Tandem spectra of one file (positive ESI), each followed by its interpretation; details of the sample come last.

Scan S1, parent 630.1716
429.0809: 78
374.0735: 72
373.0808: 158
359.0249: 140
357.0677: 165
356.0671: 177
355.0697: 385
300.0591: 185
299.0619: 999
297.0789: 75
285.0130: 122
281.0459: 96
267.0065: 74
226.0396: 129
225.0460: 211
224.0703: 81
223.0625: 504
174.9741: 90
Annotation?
Reads as siloxane background ion. Confidence 0.95. Retention time: 9.3 min.

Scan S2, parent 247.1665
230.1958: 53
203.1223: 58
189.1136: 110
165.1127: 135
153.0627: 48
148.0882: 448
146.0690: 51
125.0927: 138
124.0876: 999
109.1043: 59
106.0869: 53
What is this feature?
Best ion formula, uncertain: C12H19N6+. This scan alone may not settle the call. Confidence 0.90. Retention time: 9.6 min.
Peak assignments: m/z 189.1136 C10H13N4+ (C2H6N2 lost); m/z 165.1127 C8H13N4+ (C4H6N2 lost); m/z 124.0876 C6H10N3+

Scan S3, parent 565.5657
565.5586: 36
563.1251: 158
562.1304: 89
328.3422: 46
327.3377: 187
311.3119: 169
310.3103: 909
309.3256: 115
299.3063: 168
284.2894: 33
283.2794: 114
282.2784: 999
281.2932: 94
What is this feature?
Likely N-[2-(hexadecanoylamino)ethyl]octadecanamide, CCCCCCCCCCCCCCCCCC(=O)NCCNC(=O)CCCCCCCCCCCCCCC or a close isomer (C36H72N2O2, [M+H]+). Confidence 0.72. Retention time: 9.6 min.
Peak assignments: m/z 327.3377 C20H43N2O+; m/z 310.3103 C20H40NO+; m/z 309.3256 C20H41N2+; m/z 299.3063 C18H39N2O+; m/z 282.2784 C18H36NO+
Candidates for C36H72N2O2 [M+H]+, with the chance of each: N-[2-(hexadecanoylamino)ethyl]octadecanamide, CCCCCCCCCCCCCCCCCC(=O)NCCNC(=O)CCCCCCCCCCCCCCC (0.72); not listed (0.28)

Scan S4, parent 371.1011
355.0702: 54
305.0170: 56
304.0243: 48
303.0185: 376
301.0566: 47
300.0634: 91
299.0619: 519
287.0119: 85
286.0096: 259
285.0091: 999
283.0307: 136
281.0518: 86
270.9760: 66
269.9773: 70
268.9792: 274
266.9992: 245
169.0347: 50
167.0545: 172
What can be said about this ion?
Reads as siloxane background ion. Confidence 0.95. Retention time: 9.7 min.

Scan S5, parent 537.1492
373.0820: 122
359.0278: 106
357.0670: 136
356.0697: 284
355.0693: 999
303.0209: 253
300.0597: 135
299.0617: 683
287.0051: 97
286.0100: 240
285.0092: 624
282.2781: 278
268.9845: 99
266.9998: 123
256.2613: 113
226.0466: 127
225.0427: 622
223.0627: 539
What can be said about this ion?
Reads as siloxane background ion. Confidence 0.95. Retention time: 9.7 min.

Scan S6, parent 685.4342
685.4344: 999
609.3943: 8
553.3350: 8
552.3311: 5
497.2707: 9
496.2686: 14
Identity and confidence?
Best ion formula, uncertain: C42H63NaO4P+. Another ion of the same compound would help confirm this. Retention time: 9.8 min.

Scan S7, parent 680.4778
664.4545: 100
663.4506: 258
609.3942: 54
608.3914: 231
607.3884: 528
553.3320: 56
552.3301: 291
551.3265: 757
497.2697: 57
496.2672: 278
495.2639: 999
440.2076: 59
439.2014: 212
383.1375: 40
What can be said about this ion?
[M+NH4]+ of C42H63O4P, probably Tris(2,4-di-tert-butylphenyl)phosphate, CC(C)(C)c1ccc(OP(=O)(Oc2ccc(C(C)(C)C)cc2C(C)(C)C)Oc2ccc(C(C)(C)C)cc2C(C)(C)C)c(C(C)(C)C)c1. Class: Organic phosphoric acids and derivatives. Confidence 0.80. Retention time: 9.8 min.
Peak assignments: m/z 663.4506 C42H64O4P+ (NH3 lost); m/z 607.3884 C38H56O4P+ (C4H11N lost); m/z 551.3265 C34H48O4P+; m/z 495.2639 C30H40O4P+; m/z 439.2014 C26H32O4P+
Candidates for C42H63O4P [M+NH4]+, with the chance of each: Tris(2,4-di-tert-butylphenyl)phosphate, CC(C)(C)c1ccc(OP(=O)(Oc2ccc(C(C)(C)C)cc2C(C)(C)C)Oc2ccc(C(C)(C)C)cc2C(C)(C)C)c(C(C)(C)C)c1 (0.80); not listed (0.20)

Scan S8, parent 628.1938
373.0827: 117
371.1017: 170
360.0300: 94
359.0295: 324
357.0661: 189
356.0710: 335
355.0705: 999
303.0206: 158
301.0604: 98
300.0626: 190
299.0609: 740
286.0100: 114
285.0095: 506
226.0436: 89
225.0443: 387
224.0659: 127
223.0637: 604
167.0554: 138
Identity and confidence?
Reads as siloxane background ion. Confidence 0.95. Retention time: 10.1 min.

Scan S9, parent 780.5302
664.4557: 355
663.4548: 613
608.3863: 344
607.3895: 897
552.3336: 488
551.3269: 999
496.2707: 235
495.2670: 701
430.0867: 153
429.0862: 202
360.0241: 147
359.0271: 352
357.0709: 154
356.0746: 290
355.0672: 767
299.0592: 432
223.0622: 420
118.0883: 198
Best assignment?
Reads as siloxane background ion. This scan alone may not settle the call. Confidence 0.93. Retention time: 10.3 min.

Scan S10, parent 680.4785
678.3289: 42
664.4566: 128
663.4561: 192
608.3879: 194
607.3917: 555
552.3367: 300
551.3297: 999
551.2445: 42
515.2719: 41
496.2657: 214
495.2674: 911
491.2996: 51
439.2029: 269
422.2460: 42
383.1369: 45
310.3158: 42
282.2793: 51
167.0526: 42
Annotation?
[M+NH4]+ of C42H63O4P, probably Tris(2,4-di-tert-butylphenyl)phosphate, CC(C)(C)c1ccc(OP(=O)(Oc2ccc(C(C)(C)C)cc2C(C)(C)C)Oc2ccc(C(C)(C)C)cc2C(C)(C)C)c(C(C)(C)C)c1. Class: Organic phosphoric acids and derivatives. Confidence 0.79. Retention time: 10.4 min.
Peak assignments: m/z 663.4561 C42H64O4P+ (NH3 lost); m/z 608.3879 C37H55NO4P+ (C5H12 lost); m/z 607.3917 C38H56O4P+ (C4H11N lost); m/z 552.3367 C34H49O4P+•; m/z 551.3297 C34H48O4P+; m/z 495.2674 C30H40O4P+; m/z 439.2029 C26H32O4P+; m/z 422.2460 C23H37NO4P+; m/z 282.2793 C18H36NO+
Candidates for C42H63O4P [M+NH4]+, with the chance of each: Tris(2,4-di-tert-butylphenyl)phosphate, CC(C)(C)c1ccc(OP(=O)(Oc2ccc(C(C)(C)C)cc2C(C)(C)C)Oc2ccc(C(C)(C)C)cc2C(C)(C)C)c(C(C)(C)C)c1 (0.79); not listed (0.21)

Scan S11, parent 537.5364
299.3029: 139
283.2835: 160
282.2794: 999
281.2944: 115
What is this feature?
Tentatively N-[2-(hexadecanoylamino)ethyl]hexadecanamide, CCCCCCCCCCCCCCCC(=O)NCCNC(=O)CCCCCCCCCCCCCCC or a related isomer (C34H68N2O2, [M+H]+). Class: Fatty Acyls. Confidence 0.68. Retention time: 10.4 min.
Peak assignments: m/z 282.2794 C18H36NO+; m/z 281.2944 C18H37N2+
Candidates for C34H68N2O2 [M+H]+, with the chance of each: N-[2-(hexadecanoylamino)ethyl]hexadecanamide, CCCCCCCCCCCCCCCC(=O)NCCNC(=O)CCCCCCCCCCCCCCC (0.68); not listed (0.32)

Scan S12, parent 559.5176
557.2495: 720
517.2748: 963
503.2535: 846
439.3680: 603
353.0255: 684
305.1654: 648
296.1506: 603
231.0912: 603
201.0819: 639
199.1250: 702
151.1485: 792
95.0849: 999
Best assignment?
Ion formula C34H68N2NaO2+; adduct and structure open. Another ion of the same compound would help confirm this. Retention time: 10.4 min.

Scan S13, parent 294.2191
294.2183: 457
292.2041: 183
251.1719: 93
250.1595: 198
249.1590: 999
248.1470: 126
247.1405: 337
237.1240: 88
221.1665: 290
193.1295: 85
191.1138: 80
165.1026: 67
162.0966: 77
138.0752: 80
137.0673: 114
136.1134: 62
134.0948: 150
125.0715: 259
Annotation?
Small ions: 165.1026 C9H13N2O+, 125.0715 C6H9N2O+. Formula: undetermined. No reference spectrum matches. Retention time: 10.5 min.

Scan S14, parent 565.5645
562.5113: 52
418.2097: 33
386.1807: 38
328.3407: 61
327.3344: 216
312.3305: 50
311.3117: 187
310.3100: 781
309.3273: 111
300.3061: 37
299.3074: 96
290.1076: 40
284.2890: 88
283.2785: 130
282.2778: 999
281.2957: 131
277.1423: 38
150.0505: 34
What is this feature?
Likely N-[2-(hexadecanoylamino)ethyl]octadecanamide, CCCCCCCCCCCCCCCCCC(=O)NCCNC(=O)CCCCCCCCCCCCCCC or a close isomer (C36H72N2O2, [M+H]+). Class: Fatty Acyls. This scan alone may not settle the call. Confidence 0.74. Retention time: 10.5 min.
Peak assignments: m/z 310.3100 C20H40NO+; m/z 309.3273 C20H41N2+; m/z 282.2778 C18H36NO+; m/z 281.2957 C18H37N2+
Candidates for C36H72N2O2 [M+H]+, with the chance of each: N-[2-(hexadecanoylamino)ethyl]octadecanamide, CCCCCCCCCCCCCCCCCC(=O)NCCNC(=O)CCCCCCCCCCCCCCC (0.74); not listed (0.26)

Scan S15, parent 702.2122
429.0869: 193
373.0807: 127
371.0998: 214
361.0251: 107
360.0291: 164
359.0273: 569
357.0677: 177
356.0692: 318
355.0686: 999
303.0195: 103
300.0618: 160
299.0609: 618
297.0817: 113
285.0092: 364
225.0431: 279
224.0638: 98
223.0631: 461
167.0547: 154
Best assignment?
Reads as siloxane background ion. Confidence 0.95. Retention time: 10.6 min.

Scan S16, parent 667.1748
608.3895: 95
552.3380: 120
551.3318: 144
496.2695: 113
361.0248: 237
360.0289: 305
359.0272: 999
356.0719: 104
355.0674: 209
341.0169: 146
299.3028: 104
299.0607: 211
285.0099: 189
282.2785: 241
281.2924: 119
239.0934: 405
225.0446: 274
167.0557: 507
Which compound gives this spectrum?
Reads as siloxane background ion. Confidence 0.95. Retention time: 10.6 min.

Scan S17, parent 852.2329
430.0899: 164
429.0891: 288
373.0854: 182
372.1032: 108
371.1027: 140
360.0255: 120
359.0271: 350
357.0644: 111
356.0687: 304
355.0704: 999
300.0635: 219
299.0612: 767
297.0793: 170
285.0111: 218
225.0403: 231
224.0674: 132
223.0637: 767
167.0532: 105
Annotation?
Reads as siloxane background ion. Confidence 0.95. Retention time: 10.7 min.

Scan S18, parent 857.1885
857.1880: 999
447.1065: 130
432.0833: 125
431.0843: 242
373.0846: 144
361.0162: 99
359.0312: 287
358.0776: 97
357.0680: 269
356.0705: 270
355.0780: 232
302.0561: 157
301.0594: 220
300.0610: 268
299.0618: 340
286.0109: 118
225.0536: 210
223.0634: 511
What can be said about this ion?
Reads as siloxane background ion. This scan alone may not settle the call. Confidence 0.93. Retention time: 10.7 min.

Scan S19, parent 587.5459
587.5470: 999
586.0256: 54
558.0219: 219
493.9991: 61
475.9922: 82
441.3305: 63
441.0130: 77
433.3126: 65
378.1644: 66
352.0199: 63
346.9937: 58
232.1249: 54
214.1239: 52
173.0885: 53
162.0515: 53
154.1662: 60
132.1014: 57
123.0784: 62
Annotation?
Best ion formula, uncertain: C36H72N2NaO2+. Another ion of the same compound would help confirm this. Retention time: 10.8 min.

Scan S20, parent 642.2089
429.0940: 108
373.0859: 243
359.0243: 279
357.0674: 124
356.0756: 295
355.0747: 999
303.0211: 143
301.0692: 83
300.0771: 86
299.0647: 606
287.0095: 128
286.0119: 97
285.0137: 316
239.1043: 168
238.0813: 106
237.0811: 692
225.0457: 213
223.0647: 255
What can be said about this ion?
Reads as siloxane background ion. Confidence 0.95. Retention time: 10.9 min.

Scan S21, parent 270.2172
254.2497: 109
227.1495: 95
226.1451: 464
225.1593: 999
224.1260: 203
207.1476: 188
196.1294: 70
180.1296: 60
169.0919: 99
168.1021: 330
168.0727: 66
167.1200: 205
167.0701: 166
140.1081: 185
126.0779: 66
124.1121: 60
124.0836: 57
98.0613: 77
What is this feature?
Best ion formula, uncertain: C14H28N3O2+. This scan alone may not settle the call. Retention time: 10.9 min.

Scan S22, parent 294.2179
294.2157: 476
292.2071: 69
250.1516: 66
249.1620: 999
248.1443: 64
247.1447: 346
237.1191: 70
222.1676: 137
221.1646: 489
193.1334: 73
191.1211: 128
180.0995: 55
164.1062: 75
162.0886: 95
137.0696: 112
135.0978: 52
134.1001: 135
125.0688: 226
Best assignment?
Best ion formula, uncertain: C16H28N3O2+. This scan alone may not settle the call. Retention time: 11.0 min.

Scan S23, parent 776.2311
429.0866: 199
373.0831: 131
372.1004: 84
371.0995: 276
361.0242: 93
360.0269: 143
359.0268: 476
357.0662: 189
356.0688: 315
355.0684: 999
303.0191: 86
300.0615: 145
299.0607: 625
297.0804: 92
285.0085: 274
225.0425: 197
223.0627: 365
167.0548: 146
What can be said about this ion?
Reads as siloxane background ion. Confidence 0.95. Retention time: 11.1 min.

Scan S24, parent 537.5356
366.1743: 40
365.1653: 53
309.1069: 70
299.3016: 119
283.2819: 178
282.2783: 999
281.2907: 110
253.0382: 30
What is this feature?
Tentatively N-[2-(hexadecanoylamino)ethyl]hexadecanamide, CCCCCCCCCCCCCCCC(=O)NCCNC(=O)CCCCCCCCCCCCCCC or a related isomer (C34H68N2O2, [M+H]+). Class: Fatty Acyls. This scan alone may not settle the call. Confidence 0.67. Retention time: 11.1 min.
Peak assignments: m/z 282.2783 C18H36NO+
Candidates for C34H68N2O2 [M+H]+, with the chance of each: N-[2-(hexadecanoylamino)ethyl]hexadecanamide, CCCCCCCCCCCCCCCC(=O)NCCNC(=O)CCCCCCCCCCCCCCC (0.67); not listed (0.33)

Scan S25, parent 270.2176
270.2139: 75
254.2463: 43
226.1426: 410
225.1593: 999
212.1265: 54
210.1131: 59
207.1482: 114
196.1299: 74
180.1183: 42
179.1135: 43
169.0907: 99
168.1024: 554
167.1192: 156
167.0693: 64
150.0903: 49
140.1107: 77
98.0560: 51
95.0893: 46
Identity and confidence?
C14H28N3O2+; most likely C14H27N3O2 as [M+H]+. No structure assigned. This scan alone may not settle the call. Confidence 0.80. Retention time: 11.4 min.
Peak assignments: m/z 225.1593 C12H21N2O2+ (C2H7N lost); m/z 207.1482 C12H19N2O+ (C2H9NO lost); m/z 168.1024 C9H14NO2+

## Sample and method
MS platform: maXis
Run details: method: C18 reversed phase, maXis Q-TOF, ESI positive; run type: blank
Project: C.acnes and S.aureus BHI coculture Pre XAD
